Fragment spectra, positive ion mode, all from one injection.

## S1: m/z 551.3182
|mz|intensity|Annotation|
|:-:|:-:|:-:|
|57.070|150|C4H9+|
|71.086|137|C5H11+|
|81.070|135|C6H9+|
|83.086|114|C6H11+|
|85.101|54|C6H13+|
|89.060|137|C4H9O2+|
|93.070|56|C7H9+|
|95.086|136|C7H11+|
|109.101|88|C8H13+|
|133.086|92|C6H13O3+|
|283.262|266|C18H35O2+|
|449.251|123||
|477.249|118|C24H38NaO8+ (loss of C4H10O)|
|551.317|999|C28H48NaO9+ (precursor)|
Assignment: Tentative composition C28H48NaO9+. A better scan would help confirm this. Elutes at 5.1 min.

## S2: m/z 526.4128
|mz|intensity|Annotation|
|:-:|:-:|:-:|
|57.070|453|C4H9+|
|69.070|218|C5H9+|
|71.086|433|C5H11+|
|81.070|321|C6H9+|
|85.101|260|C6H13+|
|89.060|999||
|95.086|386|C7H11+|
|99.044|541|C5H7O2+|
|107.086|222|C8H11+|
|109.101|237|C8H13+|
|133.086|580||
|133.101|246|C10H13+|
|175.112|228|C12H15O+|
|193.123|260|C12H17O2+|
Assignment: C30H56NO6+; most likely C30H52O6 as [M+NH4]+. No structure assigned. A better scan would help confirm this. Elutes at 5.2 min.

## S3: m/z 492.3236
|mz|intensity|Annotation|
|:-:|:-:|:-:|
|57.070|142|C4H9+|
|251.047|511|C12H12O4P+|
|252.050|58||
|307.109|625|C16H20O4P+|
|308.112|106||
|363.172|999|C20H28O4P+|
|364.176|221||
|419.235|399|C24H36O4P+ (loss of C4H11N)|
|420.238|110||
|475.297|111|C28H44O4P+ (loss of NH3)|
Assignment: [M+NH4]+ of C28H43O4P; best candidate, uncertain: bis(2,4-ditert-butylphenyl) hydrogen phosphate, CC(C)(C)c1ccc(OP(=O)(O)Oc2ccc(C(C)(C)C)cc2C(C)(C)C)c(C(C)(C)C)c1. Likely class: Organic phosphoric acids and derivatives. Elutes at 5.2 min.
Ranked candidates for C28H43O4P [M+NH4]+: bis(2,4-ditert-butylphenyl) hydrogen phosphate, CC(C)(C)c1ccc(OP(=O)(O)Oc2ccc(C(C)(C)C)cc2C(C)(C)C)c(C(C)(C)C)c1, p=0.64 | bis(2,6-ditert-butylphenyl) hydrogen phosphate, CC(C)(C)c1cccc(C(C)(C)C)c1OP(=O)(O)Oc1c(C(C)(C)C)cccc1C(C)(C)C, p=0.04 | bis(3,5-ditert-butylphenyl) hydrogen phosphate, CC(C)(C)c1cc(OP(=O)(O)Oc2cc(C(C)(C)C)cc(C(C)(C)C)c2)cc(C(C)(C)C)c1, p=0.03 | something else, p=0.29

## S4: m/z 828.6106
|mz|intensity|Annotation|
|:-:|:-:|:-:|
|69.070|85|C5H9+|
|81.070|72|C6H9+|
|89.060|340|C4H9O2+|
|95.086|69|C7H11+|
|109.102|50|C8H13+|
|133.086|190|C6H13O3+|
|309.279|999|C20H37O2+|
|310.281|166||
Assignment: [M+NH4]+ of C42H82O14; a weak lead is CCCCCCCCC=CCCCCCCCC(=O)OCCOCCOCCOCCOCCOCCOCCOCCOCCOCCOCCOCCO or something close to it. Elutes at 5.2 min.
Ranked candidates for C42H82O14 [M+NH4]+: CCCCCCCCC=CCCCCCCCC(=O)OCCOCCOCCOCCOCCOCCOCCOCCOCCOCCOCCOCCO, p=0.67 | something else, p=0.33

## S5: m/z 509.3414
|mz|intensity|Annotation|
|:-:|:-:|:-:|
|57.070|206|C4H9+|
|71.086|103|C5H11+|
|81.070|108|C6H9+|
|89.060|252||
|95.086|102|C7H11+|
|97.101|73|C7H13+|
|107.086|116|C8H11+|
|109.101|129|C8H13+|
|125.096|78||
|127.112|119|C8H15O+|
|133.086|109||
|135.117|72|C10H15+|
|365.230|113|C19H34NaO5+|
|509.344|999|C27H50NaO7+ (precursor)|
Assignment: Tentative composition C27H50NaO7+. Elutes at 5.2 min.

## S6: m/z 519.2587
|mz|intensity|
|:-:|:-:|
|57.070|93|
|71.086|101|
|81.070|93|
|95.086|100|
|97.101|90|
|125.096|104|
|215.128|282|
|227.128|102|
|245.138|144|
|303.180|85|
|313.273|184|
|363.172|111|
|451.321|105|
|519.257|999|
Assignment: By mass alone: 97.101 C7H13+, 95.086 C7H11+, 81.070 C6H9+, 71.086 C5H11+, 57.070 C4H9+. Elutes at 5.2 min.

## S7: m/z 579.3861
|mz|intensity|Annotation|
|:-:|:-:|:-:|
|57.070|176|C4H9+|
|71.086|145|C5H11+|
|73.029|72|C3H5O2+|
|81.070|97|C6H9+|
|85.101|102|C6H13+|
|89.060|288||
|95.086|108|C7H11+|
|109.101|69|C8H13+|
|133.086|142||
|267.120|834|C12H20NaO5+|
|268.124|101||
|313.273|91|C19H37O3+|
|323.147|249|C15H24NaO6+|
|579.387|999|C31H56NaO8+ (precursor)|
Assignment: C31H56NaO8+; most likely C31H56O8 as [M+Na]+. No structure assigned. Elutes at 5.2 min.

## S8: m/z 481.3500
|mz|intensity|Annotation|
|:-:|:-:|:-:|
|57.070|202|C4H9+|
|69.070|93|C5H9+|
|71.086|212|C5H11+|
|81.070|196|C6H9+|
|85.101|134|C6H13+|
|87.044|99|C4H7O2+|
|89.060|419||
|95.086|174|C7H11+|
|109.101|104|C8H13+|
|123.081|172||
|125.060|91|C7H9O2+|
|133.086|276||
|439.321|113||
|481.351|999|C28H49O6+ (precursor)|
Assignment: Tentative composition C28H49O6+. Possibly formed in the source. Elutes at 5.2 min.

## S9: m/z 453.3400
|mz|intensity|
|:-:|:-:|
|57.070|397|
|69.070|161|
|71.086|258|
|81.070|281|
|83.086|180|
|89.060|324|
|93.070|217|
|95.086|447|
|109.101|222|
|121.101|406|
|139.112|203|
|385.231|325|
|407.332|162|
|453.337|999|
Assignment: By mass alone: 109.101 C8H13+, 95.086 C7H11+, 93.070 C7H9+, 89.060 C4H9O2+, 83.086 C6H11+, 81.070 C6H9+, 71.086 C5H11+, 69.070 C5H9+, 57.070 C4H9+. Commonly read as 89.060 (polyethylene glycol unit), though other structures fit. Tentative formulas, best first: C23H49O8+ (score 0.45, explains 85%). Elutes at 5.2 min.

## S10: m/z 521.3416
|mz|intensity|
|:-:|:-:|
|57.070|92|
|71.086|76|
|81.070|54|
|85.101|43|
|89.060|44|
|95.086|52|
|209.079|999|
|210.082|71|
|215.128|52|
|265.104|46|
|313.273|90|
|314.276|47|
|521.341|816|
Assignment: By mass alone: 95.086 C7H11+, 81.070 C6H9+, 71.086 C5H11+, 57.070 C4H9+. Elutes at 5.2 min.

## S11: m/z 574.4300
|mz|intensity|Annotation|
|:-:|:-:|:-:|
|57.070|248|C4H9+|
|81.070|169|C6H9+|
|95.086|182|C7H11+|
|121.101|292||
|163.112|303|C11H15O+|
|181.123|216|C11H17O2+|
|191.107|199|C12H15O2+|
|227.128|322|C12H19O4+|
|245.138|379|C12H21O5+|
|283.153|307|C15H23O5+|
|301.164|407|C15H25O6+|
|313.273|999|C19H37O3+|
|314.277|214||
|539.396|274|C31H55O7+ (loss of H2O + NH3)|
Assignment: Tentative composition C31H60NO8+. Elutes at 5.2 min.

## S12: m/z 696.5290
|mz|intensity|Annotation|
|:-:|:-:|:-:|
|59.050|52|C3H7O+|
|89.060|206|C4H9O2+|
|133.086|102|C6H13O3+|
|309.278|999|C20H37O2+|
|310.282|201||
Assignment: [M+NH4]+ of C36H70O11; a weak lead is CCCCCCCCC=CCCCCCCCC(=O)OCCOCCOCCOCCOCCOCCOCCOCCOCCO or something close to it. Likely class: Fatty Acyls. Elutes at 5.2 min.
Ranked candidates for C36H70O11 [M+NH4]+: CCCCCCCCC=CCCCCCCCC(=O)OCCOCCOCCOCCOCCOCCOCCOCCOCCO, p=0.65 | something else, p=0.35

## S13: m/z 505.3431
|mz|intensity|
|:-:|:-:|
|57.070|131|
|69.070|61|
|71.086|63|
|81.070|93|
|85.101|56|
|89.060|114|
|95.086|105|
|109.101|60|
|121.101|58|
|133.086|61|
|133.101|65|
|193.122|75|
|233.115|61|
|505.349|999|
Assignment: By mass alone: 133.101 C10H13+, 109.101 C8H13+, 95.086 C7H11+, 89.060 C4H9O2+, 85.101 C6H13+, 81.070 C6H9+, 71.086 C5H11+, 69.070 C5H9+, 57.070 C4H9+. Commonly read as 89.060 (polyethylene glycol unit), though other structures fit. Elutes at 5.2 min.

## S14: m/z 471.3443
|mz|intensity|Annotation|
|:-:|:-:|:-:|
|57.070|479|C4H9+|
|69.070|364|C5H9+|
|81.070|596|C6H9+|
|83.086|479|C6H11+|
|95.086|999|C7H11+|
|97.101|465|C7H13+|
|107.086|358|C8H11+|
|109.101|635|C8H13+|
|121.101|465||
|123.117|414|C9H15+|
|127.075|415|C7H11O2+|
|135.117|364|C10H15+|
|155.107|477|C9H15O2+|
|327.289|388|C20H39O3+|
Assignment: Tentative composition C30H47O4+. Elutes at 5.2 min.

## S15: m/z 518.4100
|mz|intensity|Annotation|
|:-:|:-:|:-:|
|57.070|198|C4H9+|
|71.086|173|C5H11+|
|81.070|138|C6H9+|
|83.086|166|C6H11+|
|85.101|127|C6H13+|
|95.086|161|C7H11+|
|97.101|437|C7H13+|
|125.096|601||
|189.112|550|C9H17O4+|
|227.128|999|C12H19O4+|
|245.138|786|C12H21O5+|
|313.273|818|C19H37O3+|
|314.277|215||
|483.368|315|C28H51O6+ (loss of H2O + NH3)|
Assignment: Tentative composition C28H56NO7+. Elutes at 5.2 min.

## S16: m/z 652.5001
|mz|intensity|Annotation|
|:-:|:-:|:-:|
|69.070|43|C5H9+|
|89.060|167||
|95.086|54|C7H11+|
|133.086|96||
|309.278|999|C20H37O2+|
|310.281|187||
Assignment: [M+NH4]+ of C34H66O10; a weak lead is CCCCCCCCC=CCCCCCCCC(=O)OCCOCCOCCOCCOCCOCCOCCOCCO or something close to it. Likely class: Fatty Acyls. Elutes at 5.2 min.
Ranked candidates for C34H66O10 [M+NH4]+: CCCCCCCCC=CCCCCCCCC(=O)OCCOCCOCCOCCOCCOCCOCCOCCO, p=0.59 | something else, p=0.41

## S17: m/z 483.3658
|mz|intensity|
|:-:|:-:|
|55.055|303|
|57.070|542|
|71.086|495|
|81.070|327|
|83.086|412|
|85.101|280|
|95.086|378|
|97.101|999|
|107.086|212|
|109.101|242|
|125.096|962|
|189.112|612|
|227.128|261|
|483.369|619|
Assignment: By mass alone: 109.101 C8H13+, 107.086 C8H11+, 97.101 C7H13+, 95.086 C7H11+, 85.101 C6H13+, 83.086 C6H11+, 81.070 C6H9+, 71.086 C5H11+, 57.070 C4H9+, 55.055 C4H7+. Tentative formulas, best first: C28H51O6+ (score 0.35, explains 100%). Elutes at 5.2 min.

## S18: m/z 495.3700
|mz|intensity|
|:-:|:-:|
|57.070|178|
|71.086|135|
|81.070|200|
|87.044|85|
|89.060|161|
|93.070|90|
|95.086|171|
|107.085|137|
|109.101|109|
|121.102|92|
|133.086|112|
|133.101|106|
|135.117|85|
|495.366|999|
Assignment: By mass alone: 135.117 C10H15+, 133.101 C10H13+, 109.101 C8H13+, 107.085 C8H11+, 95.086 C7H11+, 93.070 C7H9+, 89.060 C4H9O2+, 87.044 C4H7O2+, 81.070 C6H9+, 71.086 C5H11+, 57.070 C4H9+. Commonly read as 89.060 (polyethylene glycol unit), though other structures fit. Tentative formulas, best first: C29H51O6+ (score 0.46, explains 100%). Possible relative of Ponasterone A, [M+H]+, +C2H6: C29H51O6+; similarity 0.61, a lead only. Elutes at 5.3 min.

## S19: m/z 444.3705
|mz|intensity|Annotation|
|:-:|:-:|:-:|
|57.070|73|C4H9+|
|69.070|95|C5H9+|
|71.086|69|C5H11+|
|81.070|85|C6H9+|
|83.086|76|C6H11+|
|93.070|98|C7H9+|
|95.049|999|C6H7O+|
|95.086|140|C7H11+|
|107.086|69|C8H11+|
|109.101|120|C8H13+|
|111.081|374|C7H11O+|
|113.060|76|C6H9O2+|
|135.081|282|C9H11O+|
|153.091|343|C9H13O2+|
Assignment: Tentative composition C25H50NO5+. Elutes at 5.3 min.

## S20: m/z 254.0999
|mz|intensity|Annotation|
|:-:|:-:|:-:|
|87.044|638|C4H7O2+|
|101.060|45|C5H9O2+|
|172.097|999|C8H14NO3+ (loss of C2H3NaO2)|
|173.101|80||
|184.889|47||
|186.113|63|C9H16NO3+ (loss of CHNaO2)|
|194.079|57|C8H13NNaO3+ (loss of C2H4O2)|
|254.100|128|C10H17NNaO5+ (precursor)|
Assignment: [M+Na]+ of C10H17NO5; best candidate, uncertain: 2-[acetyl(2-acetyloxyethyl)amino]ethyl acetate, CC(=O)OCCN(CCOC(C)=O)C(C)=O. Likely class: Carboxylic acids and derivatives. Elutes at 5.3 min.
Ranked candidates for C10H17NO5 [M+Na]+: 2-[acetyl(2-acetyloxyethyl)amino]ethyl acetate, CC(=O)OCCN(CCOC(C)=O)C(C)=O, p=0.65 | something else, p=0.35

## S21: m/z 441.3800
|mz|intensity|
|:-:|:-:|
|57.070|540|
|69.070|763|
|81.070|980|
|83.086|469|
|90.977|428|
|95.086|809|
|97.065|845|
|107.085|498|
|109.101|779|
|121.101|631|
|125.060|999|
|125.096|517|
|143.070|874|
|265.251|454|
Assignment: By mass alone: 109.101 C8H13+, 107.085 C8H11+, 95.086 C7H11+, 83.086 C6H11+, 81.070 C6H9+, 69.070 C5H9+, 57.070 C4H9+. Tentative formulas, best first: C24H49N4O3+ (score 0.20, explains 96%). Elutes at 5.3 min.

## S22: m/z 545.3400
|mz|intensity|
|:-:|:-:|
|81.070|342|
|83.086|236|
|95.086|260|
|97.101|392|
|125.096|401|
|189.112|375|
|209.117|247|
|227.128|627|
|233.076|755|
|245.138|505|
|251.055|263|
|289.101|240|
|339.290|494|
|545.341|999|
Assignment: By mass alone: 97.101 C7H13+, 95.086 C7H11+, 83.086 C6H11+, 81.070 C6H9+. Elutes at 5.3 min.

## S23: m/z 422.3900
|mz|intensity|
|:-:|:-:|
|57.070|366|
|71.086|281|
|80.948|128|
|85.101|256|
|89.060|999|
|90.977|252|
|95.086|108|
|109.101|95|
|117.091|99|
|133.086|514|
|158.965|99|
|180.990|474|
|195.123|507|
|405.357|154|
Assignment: By mass alone: 117.091 C6H13O2+, 109.101 C8H13+, 95.086 C7H11+, 89.060 C4H9O2+, 85.101 C6H13+, 71.086 C5H11+, 57.070 C4H9+. Commonly read as 89.060 (polyethylene glycol unit), though other structures fit. Elutes at 5.3 min.

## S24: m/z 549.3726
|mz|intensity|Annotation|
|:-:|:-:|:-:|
|57.070|137|C4H9+|
|59.050|70|C3H7O+|
|69.070|72|C5H9+|
|71.086|118|C5H11+|
|81.070|109|C6H9+|
|83.086|66|C6H11+|
|85.101|72|C6H13+|
|87.044|129|C4H7O2+|
|89.060|199||
|95.085|83|C7H11+|
|133.086|96||
|157.122|86|C9H17O2+|
|211.095|236|C9H16NaO4+|
|549.374|999|C30H54NaO7+ (precursor)|
Assignment: Tentative composition C30H54NaO7+. Elutes at 5.3 min.

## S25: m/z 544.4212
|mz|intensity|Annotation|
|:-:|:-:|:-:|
|69.070|137|C5H9+|
|81.070|184|C6H9+|
|83.086|197|C6H11+|
|95.086|208|C7H11+|
|97.101|449|C7H13+|
|107.086|171|C8H11+|
|109.101|138|C8H13+|
|125.096|576||
|189.112|464|C9H17O4+|
|227.128|999|C12H19O4+|
|245.139|654|C12H21O5+|
|339.290|599|C21H39O3+|
|340.294|140||
|509.384|276|C30H53O6+ (loss of H2O + NH3)|
Assignment: Tentative composition C30H58NO7+. Elutes at 5.3 min.

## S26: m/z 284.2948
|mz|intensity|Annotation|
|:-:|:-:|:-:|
|55.055|89|C4H7+|
|57.070|210|C4H9+|
|69.070|140|C5H9+|
|71.086|134|C5H11+|
|80.948|408||
|81.070|131|C6H9+|
|83.086|135|C6H11+|
|85.101|83|C6H13+|
|90.977|169||
|95.086|170|C7H11+|
|97.101|114|C7H13+|
|109.101|112|C8H13+|
|148.982|368||
|284.295|999|C18H38NO+ (precursor)|
Assignment: Tentative composition C18H38NO+. Elutes at 5.3 min.

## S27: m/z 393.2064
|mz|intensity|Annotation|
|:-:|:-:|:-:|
|55.055|47|C4H7+|
|57.070|538|C4H9+|
|59.991|192|CH2NS+|
|71.086|92|C5H11+|
|73.029|118||
|85.101|83|C6H13+|
|89.060|201||
|116.053|716|C5H10NS+|
|133.086|85||
|151.097|47||
|172.116|999|C9H18NS+|
|173.119|90||
|195.123|119||
|204.088|203|C9H18NS2+|
Assignment: C18H37N2OS3+; most likely C18H36N2OS3 as [M+H]+. No structure assigned. A better scan would help confirm this. Elutes at 5.3 min.
Ranked candidates for C18H36N2OS3 [M+H]+: CCCCN(CCCC)C(=O)SSC(=S)N(CCCC)CCCC (in silico), p=0.13 | something else, p=0.87

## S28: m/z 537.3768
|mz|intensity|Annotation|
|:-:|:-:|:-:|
|57.070|166|C4H9+|
|69.070|56|C5H9+|
|71.086|133|C5H11+|
|73.029|43|C3H5O2+|
|81.070|110|C6H9+|
|85.101|100|C6H13+|
|87.044|106|C4H7O2+|
|89.060|291||
|93.070|54|C7H9+|
|107.086|47|C8H11+|
|109.101|46|C8H13+|
|133.086|170||
|282.278|159||
|537.377|999|C29H54NaO7+ (precursor)|
Assignment: Tentative composition C29H54NaO7+. Elutes at 5.3 min.

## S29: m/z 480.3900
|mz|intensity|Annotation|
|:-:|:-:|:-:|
|57.070|583|C4H9+|
|69.070|171|C5H9+|
|71.086|469|C5H11+|
|73.029|619|C3H5O2+|
|81.070|299|C6H9+|
|85.101|271|C6H13+|
|89.060|999||
|95.086|244|C7H11+|
|109.101|186|C8H13+|
|111.080|211|C7H11O+|
|133.086|565||
|181.123|149|C11H17O2+|
|239.148|320|C10H23O6+|
|435.369|193|C24H51O6+ (loss of CH3NO)|
Assignment: C25H54NO7+; most likely C25H50O7 as [M+NH4]+. No structure assigned. Likely class: Carboxylic acids and derivatives. Elutes at 5.3 min.
Ranked candidates for C25H50O7 [M+NH4]+: CCCCCCCCCCCCCCOCCOCCOCCOCCOCCOC=O (in silico), p=0.11 | CCCCCCCCCCCCCOCCOCCOCCOCCOCCOC(C)=O, p=0.05 | something else, p=0.84

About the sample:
Organism: Homo sapiens
Mass spectrometer: Q Exactive
Study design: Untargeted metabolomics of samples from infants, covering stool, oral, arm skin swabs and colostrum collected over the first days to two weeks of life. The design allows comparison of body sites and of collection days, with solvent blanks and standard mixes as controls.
Time: day 2
Method: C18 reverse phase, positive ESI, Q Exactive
Material: arm skin swab
Extract: ethanol-water (9:1)
Tags: SEED, untargeted metabolomics, fecal
